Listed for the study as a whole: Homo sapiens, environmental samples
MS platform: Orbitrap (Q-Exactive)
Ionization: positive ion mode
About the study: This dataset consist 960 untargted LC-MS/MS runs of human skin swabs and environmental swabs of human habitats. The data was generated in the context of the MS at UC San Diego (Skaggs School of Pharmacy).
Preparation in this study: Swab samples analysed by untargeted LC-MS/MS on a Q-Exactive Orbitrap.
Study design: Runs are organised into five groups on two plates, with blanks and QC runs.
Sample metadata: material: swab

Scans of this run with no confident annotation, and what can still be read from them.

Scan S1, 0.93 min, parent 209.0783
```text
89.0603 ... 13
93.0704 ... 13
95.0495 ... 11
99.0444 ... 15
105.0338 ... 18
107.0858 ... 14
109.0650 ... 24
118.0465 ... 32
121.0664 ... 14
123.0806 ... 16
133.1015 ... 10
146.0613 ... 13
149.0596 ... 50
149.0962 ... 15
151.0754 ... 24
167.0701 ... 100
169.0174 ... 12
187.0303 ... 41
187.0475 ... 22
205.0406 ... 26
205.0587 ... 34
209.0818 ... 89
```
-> Fragments with one fitting formula: 109.0650 C7H9O+, 107.0858 C8H11+, 99.0444 C5H7O2+, 95.0495 C6H7O+, 93.0704 C7H9+, 89.0603 C4H9O2+.

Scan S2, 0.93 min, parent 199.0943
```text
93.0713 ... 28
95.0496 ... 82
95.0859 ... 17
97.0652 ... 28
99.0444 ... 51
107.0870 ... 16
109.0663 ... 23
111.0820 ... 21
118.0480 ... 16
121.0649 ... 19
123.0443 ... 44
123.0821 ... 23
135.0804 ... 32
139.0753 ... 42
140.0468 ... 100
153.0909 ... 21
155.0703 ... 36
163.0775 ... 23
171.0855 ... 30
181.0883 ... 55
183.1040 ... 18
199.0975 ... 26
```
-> Fragments with one fitting formula: 123.0443 C7H7O2+.

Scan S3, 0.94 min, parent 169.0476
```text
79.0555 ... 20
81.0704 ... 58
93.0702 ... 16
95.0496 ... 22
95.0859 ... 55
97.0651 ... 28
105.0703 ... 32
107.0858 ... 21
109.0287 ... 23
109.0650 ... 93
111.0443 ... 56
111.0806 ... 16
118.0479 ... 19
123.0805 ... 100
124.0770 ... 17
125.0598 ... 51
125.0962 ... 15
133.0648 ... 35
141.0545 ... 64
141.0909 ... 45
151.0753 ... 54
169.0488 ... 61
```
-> Fragments with one fitting formula: 97.0651 C6H9O+.

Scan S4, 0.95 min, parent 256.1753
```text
89.0602 ... 100 = C4H9O2+
90.0645 ... 5
95.0504 ... 5
95.0869 ... 4
107.0869 ... 4
109.0663 ... 4
111.0807 ... 10 = C7H11O+
114.0565 ... 5
123.0823 ... 4
123.1185 ... 5
125.0613 ... 4
130.0512 ... 5
133.0859 ... 71 = C6H13O3+
134.0910 ... 5
143.1083 ... 4
151.0983 ... 5
177.1121 ... 10 = C8H17O4+
179.1089 ... 4
195.1257 ... 4
215.0374 ... 7
239.1487 ... 73 = C10H23O6+
240.1521 ... 12
```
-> Tentative composition C10H26NO6+. A better scan would help confirm this.
Possible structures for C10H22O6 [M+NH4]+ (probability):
  pentaethylene glycol, OCCOCCOCCOCCOCCO (14%)
  something else (86%)

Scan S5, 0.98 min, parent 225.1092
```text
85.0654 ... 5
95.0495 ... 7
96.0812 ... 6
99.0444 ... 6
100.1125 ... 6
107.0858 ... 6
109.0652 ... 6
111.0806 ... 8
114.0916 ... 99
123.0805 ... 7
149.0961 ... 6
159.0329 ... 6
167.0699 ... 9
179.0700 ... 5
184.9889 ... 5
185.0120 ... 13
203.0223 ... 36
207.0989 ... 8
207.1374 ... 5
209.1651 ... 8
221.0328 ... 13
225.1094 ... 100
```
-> Tentative composition C10H18NaO4+. A better scan would help confirm this. Some main peaks are unassigned, so the spectrum may be mixed.

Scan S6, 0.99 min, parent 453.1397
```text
123.0457 ... 42
124.0488 ... 3
139.0389 ... 100 = C7H7O3+
140.0438 ... 8
147.0439 ... 11 = C9H7O2+
151.0402 ... 3
163.0404 ... 3
165.0546 ... 24 = C9H9O3+
207.0681 ... 7
251.1043 ... 3
273.0793 ... 6
291.0860 ... 27 = C15H15O6+
292.0944 ... 7
```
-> [M+H]+ of C21H24O11; a weak lead is Catechin 7-O-glucopyranoside, OCC1OC(Oc2cc(O)c3c(c2)OC(c2ccc(O)c(O)c2)C(O)C3)C(O)C(O)C1O or something close to it. Class: Flavonoids.
Possible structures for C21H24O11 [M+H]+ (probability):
  Catechin 7-O-glucopyranoside, OCC1OC(Oc2cc(O)c3c(c2)OC(c2ccc(O)c(O)c2)C(O)C3)C(O)C(O)C1O (50%)
  Catechin-5-O-glucoside, OCC1OC(Oc2cc(O)cc3c2CC(O)C(c2ccc(O)c(O)c2)O3)C(O)C(O)C1O (17%)
  Catechin 4'-O-glucopyranoside, OCC1OC(Oc2ccc(C3Oc4cc(O)cc(O)c4CC3O)cc2O)C(O)C(O)C1O (7%)
  Catechin 3'-glucoside, OCC1OC(Oc2cc(C3Oc4cc(O)cc(O)c4CC3O)ccc2O)C(O)C(O)C1O (5%)
  something else (21%)

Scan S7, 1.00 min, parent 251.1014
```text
83.0504 ... 4
85.0662 ... 4
89.0610 ... 5
99.0454 ... 4
103.0393 ... 7 = C4H7O3+
107.0858 ... 13 = C8H11+
116.9679 ... 4
118.0479 ... 5
120.0809 ... 6 = C8H10N+
123.0818 ... 4
125.0962 ... 22
133.0874 ... 5
143.1067 ... 10 = C8H15O2+
154.0934 ... 5
163.0967 ... 19 = C7H15O4+
166.0860 ... 11 = C9H12NO2+
171.0854 ... 12
183.1017 ... 5 = C10H15O3+
191.0705 ... 4
193.0869 ... 4
235.1096 ... 6
251.1008 ... 100 = C10H16N2NaO4+ (precursor)
```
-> Tentative composition C10H16N2NaO4+. A better scan would help confirm this.
Possible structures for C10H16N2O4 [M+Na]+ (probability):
  3-(3,6-dioxo-5-propan-2-ylpiperazin-2-yl)propanoic acid, CC(C)C1NC(=O)C(CCC(=O)O)NC1=O (23%)
  something else (77%)

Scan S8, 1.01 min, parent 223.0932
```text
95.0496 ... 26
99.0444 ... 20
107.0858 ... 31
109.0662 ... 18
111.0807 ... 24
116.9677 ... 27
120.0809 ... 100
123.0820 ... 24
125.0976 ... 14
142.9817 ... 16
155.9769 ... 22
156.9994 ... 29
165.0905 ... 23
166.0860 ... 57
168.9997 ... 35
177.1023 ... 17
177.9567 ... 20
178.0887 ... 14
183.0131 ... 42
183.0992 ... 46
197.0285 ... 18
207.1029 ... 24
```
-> Fragments with one fitting formula: 111.0807 C7H11O+, 107.0858 C8H11+, 99.0444 C5H7O2+, 95.0496 C6H7O+.

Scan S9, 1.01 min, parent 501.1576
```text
87.1236 ... 1
107.0872 ... 1
114.0579 ... 1
137.0597 ... 19 = C8H9O2+
138.0640 ... 2
140.0688 ... 2
200.2423 ... 1
391.7078 ... 1
406.8292 ... 1
424.2293 ... 1
501.1572 ... 100 = C20H30NaO13+ (precursor)
```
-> [M+Na]+ of C20H30O13; a weak lead is Kelampayoside A, COc1cc(OC2OC(COC3OCC(O)(CO)C3O)C(O)C(O)C2O)cc(OC)c1OC or something close to it. A better scan would help confirm this.
Possible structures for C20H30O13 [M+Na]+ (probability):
  Kelampayoside A, COc1cc(OC2OC(COC3OCC(O)(CO)C3O)C(O)C(O)C2O)cc(OC)c1OC (13%)
  COc1cc(OC2OC(COC3OCC(O)C(O)C3O)C(O)C(O)C2O)cc(OC)c1OC (4%)
  something else (83%)

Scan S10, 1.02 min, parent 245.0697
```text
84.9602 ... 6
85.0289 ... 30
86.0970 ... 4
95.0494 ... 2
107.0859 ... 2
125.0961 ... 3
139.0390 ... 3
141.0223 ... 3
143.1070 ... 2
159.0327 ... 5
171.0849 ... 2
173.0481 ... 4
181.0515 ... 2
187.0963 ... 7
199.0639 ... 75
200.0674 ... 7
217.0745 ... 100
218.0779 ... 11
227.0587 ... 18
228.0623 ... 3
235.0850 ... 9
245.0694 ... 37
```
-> Likely metal adduct ion.

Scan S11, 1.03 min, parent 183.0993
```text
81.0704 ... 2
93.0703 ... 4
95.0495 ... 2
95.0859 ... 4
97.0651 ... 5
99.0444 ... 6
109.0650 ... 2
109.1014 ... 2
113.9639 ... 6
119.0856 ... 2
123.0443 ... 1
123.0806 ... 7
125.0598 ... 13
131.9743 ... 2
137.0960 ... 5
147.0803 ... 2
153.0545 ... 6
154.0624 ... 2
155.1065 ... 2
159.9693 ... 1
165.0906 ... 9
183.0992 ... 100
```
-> Tentative composition C6H11N6O+. A better scan would help confirm this.

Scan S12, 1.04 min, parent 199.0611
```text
93.0703 ... 9 = C7H9+
95.0496 ... 44 = C6H7O+
97.0652 ... 8 = C6H9O+
99.0443 ... 14 = C5H7O2+
107.0858 ... 8
109.0652 ... 8 = C7H9O+
111.0806 ... 7 = C7H11O+
118.0465 ... 7
121.0648 ... 6 = C8H9O+
123.0442 ... 21 = C7H7O2+
123.0804 ... 7
135.0804 ... 10
139.0753 ... 10
140.0467 ... 100 = C7H8O3+•
141.0525 ... 8
153.0928 ... 9
155.0701 ... 26 = C8H11O3+
163.0753 ... 6
171.0853 ... 12
181.0496 ... 8 = C9H9O4+
181.0881 ... 18
199.0622 ... 9 = C9H11O5+ (precursor)
```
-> [M+H]+ of C9H10O5; a weak lead is Syringic acid, COc1cc(C(=O)O)cc(OC)c1O or something close to it. Class: Benzene and substituted derivatives.
Possible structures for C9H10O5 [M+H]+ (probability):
  Syringic acid, COc1cc(C(=O)O)cc(OC)c1O (33%)
  3-Hydroxy-4,5-dimethoxybenzoic acid, COc1cc(C(=O)O)cc(O)c1OC (16%)
  something else (51%)

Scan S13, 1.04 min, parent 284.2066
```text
89.0602 ... 65 = C4H9O2+
90.0634 ... 4
133.0859 ... 57 = C6H13O3+
134.0892 ... 4
151.0965 ... 5 = C6H15O4+
177.1120 ... 10
195.1226 ... 4 = C8H19O5+
239.1487 ... 100 = C10H23O6+
240.1521 ... 14
284.2061 ... 2 = C12H30NO6+ (precursor)
```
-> [M+NH4]+ of C12H26O6; best candidate, uncertain: 3,6,9,12,15-Pentaoxaheptadecan-1-ol, CCOCCOCCOCCOCCOCCO. Class: Organooxygen compounds.
Possible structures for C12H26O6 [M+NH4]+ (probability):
  3,6,9,12,15-Pentaoxaheptadecan-1-ol, CCOCCOCCOCCOCCOCCO (55%)
  something else (45%)

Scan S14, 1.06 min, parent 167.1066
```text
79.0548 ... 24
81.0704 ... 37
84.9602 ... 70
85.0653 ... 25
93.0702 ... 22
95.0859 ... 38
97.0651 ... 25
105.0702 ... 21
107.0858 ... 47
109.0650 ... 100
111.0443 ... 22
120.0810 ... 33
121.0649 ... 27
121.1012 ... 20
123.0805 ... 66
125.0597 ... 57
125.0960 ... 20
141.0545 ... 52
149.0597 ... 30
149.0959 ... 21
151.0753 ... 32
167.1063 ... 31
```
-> Losses from the precursor: C3H6 to 125.0597, C2H6O to 121.0649, C4H8 to 111.0443, C2H4O2 to 107.0858. Fragments with one fitting formula: 125.0597 C7H9O2+, 121.0649 C8H9O+, 120.0810 C8H10N+, 111.0443 C6H7O2+, 109.0650 C7H9O+, 107.0858 C8H11+, 105.0702 C8H9+, 97.0651 C6H9O+, 95.0859 C7H11+, 93.0702 C7H9+, 85.0653 C5H9O+, 81.0704 C6H9+, 79.0548 C6H7+. Possible markers: 120.0810 (phenylalanine immonium).

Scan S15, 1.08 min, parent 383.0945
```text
85.0297 ... 2
103.0402 ... 2
120.0822 ... 2
127.0404 ... 2
137.0615 ... 1
140.0693 ... 2
145.0512 ... 2
181.0509 ... 1
185.0450 ... 21 = C8H9O5+
205.0414 ... 1
221.0419 ... 14 = C9H10NaO5+
223.0961 ... 4 = C12H15O4+
225.1140 ... 1
243.0561 ... 2
383.0935 ... 100 = C15H20NaO10+ (precursor)
```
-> [M+Na]+ of C15H20O10; probably Benzoic acid + 1O, 2MeO, O-Hex, COc1cc(C(=O)OC2OC(CO)C(O)C(O)C2O)cc(OC)c1O or a near isomer. Class: Tannins.
Possible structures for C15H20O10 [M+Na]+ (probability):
  Benzoic acid + 1O, 2MeO, O-Hex, COc1cc(C(=O)OC2OC(CO)C(O)C(O)C2O)cc(OC)c1O (13%)
  Glucosyringic acid, COc1cc(C(=O)O)cc(OC)c1OC1OC(CO)C(O)C(O)C1O (4%)
  something else (83%)

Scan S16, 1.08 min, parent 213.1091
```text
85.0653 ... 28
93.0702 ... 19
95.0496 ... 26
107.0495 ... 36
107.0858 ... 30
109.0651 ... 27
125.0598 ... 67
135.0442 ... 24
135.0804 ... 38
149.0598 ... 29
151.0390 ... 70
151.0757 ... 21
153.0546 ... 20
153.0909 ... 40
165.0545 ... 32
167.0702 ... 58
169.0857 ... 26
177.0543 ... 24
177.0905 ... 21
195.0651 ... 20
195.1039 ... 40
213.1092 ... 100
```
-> Tentative composition C9H18NaO4+. This spectrum alone may not be enough to confirm it.

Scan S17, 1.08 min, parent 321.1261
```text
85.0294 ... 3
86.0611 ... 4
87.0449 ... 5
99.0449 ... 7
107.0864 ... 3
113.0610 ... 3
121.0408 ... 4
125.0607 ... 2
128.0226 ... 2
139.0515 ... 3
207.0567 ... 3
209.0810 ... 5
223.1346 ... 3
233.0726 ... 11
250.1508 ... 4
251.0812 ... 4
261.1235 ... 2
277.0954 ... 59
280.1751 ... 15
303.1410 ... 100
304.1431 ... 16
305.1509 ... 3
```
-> Fragments with one fitting formula: 99.0449 C5H7O2+, 87.0449 C4H7O2+.

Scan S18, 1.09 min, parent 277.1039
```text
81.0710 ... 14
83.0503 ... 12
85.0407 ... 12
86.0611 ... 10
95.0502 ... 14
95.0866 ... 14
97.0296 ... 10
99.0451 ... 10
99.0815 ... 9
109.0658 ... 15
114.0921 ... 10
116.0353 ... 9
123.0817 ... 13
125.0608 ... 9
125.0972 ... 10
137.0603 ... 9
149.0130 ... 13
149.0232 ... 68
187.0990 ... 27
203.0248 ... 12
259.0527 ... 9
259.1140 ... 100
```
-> Fragments with one fitting formula: 137.0603 C8H9O2+, 114.0921 C6H12NO+.

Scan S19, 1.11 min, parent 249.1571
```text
85.0658 ... 2
99.0453 ... 3
136.0733 ... 100 = C6H11NNaO+
137.0770 ... 8
191.0680 ... 7
227.0258 ... 3
249.1575 ... 16 = C12H22N2NaO2+ (precursor)
```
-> Tentative composition C12H22N2NaO2+. Another ion of the same compound would help confirm this.

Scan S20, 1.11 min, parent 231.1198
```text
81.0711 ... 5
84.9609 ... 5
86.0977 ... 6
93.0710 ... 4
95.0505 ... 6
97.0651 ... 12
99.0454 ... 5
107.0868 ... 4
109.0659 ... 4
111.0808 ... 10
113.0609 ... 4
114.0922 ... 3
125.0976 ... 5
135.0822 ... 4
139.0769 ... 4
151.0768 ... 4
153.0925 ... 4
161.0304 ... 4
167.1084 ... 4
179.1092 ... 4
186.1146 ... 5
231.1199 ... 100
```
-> Unknown.

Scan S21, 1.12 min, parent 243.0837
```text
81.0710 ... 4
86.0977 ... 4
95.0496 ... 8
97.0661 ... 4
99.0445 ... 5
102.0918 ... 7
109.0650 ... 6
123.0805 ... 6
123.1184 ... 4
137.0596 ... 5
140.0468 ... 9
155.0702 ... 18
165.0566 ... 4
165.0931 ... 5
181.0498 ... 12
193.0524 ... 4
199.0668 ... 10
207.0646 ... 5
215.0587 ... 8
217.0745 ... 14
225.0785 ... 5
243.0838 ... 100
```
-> Fragments with one fitting formula: 99.0445 C5H7O2+.

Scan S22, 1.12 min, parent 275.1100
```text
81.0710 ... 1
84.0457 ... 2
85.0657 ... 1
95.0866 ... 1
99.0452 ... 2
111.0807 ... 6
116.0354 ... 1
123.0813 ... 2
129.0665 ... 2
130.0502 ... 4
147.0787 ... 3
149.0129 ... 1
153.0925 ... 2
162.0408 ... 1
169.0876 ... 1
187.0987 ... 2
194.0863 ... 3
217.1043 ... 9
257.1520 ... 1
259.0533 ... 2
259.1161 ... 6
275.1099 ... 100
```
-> Tentative composition C10H20NaO7+. A better scan would help confirm this.
